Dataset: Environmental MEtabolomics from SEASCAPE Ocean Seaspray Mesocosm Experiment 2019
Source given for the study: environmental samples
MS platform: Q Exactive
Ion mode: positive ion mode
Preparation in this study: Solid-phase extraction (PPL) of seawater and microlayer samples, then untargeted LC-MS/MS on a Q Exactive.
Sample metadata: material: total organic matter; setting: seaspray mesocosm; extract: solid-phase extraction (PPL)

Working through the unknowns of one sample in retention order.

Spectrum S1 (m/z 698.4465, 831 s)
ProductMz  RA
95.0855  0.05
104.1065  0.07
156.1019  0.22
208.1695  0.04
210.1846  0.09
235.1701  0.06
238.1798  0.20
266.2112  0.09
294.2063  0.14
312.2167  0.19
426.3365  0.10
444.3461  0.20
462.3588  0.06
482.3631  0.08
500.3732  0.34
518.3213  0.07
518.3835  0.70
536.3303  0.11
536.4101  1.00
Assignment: Losses from the precursor: C6H12O6 to 518.3835. Low-mass fragments fit 156.1019 C8H14NO2+, 104.1065 C5H14NO+. Formula: undetermined. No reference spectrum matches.

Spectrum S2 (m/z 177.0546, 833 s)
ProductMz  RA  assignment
149.0232  1.00  C8H5O3+ (loss of C2H4)
Assignment: [M+H-H2O]+ of C10H10O4; best candidate, uncertain: Monoethyl phthalate, CCOC(=O)c1ccccc1C(=O)O.
Ranked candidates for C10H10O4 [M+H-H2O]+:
0.63 Monoethyl phthalate, CCOC(=O)c1ccccc1C(=O)O
0.37 not listed

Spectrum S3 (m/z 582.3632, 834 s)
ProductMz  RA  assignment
104.1068  1.00  C5H14NO+
132.1019  0.32  C6H14NO2+
178.1074  0.06  C7H16NO4+
550.3372  0.15  C30H48NO8+ (loss of CH4O)
Assignment: Best ion formula, uncertain: C31H52NO9+.
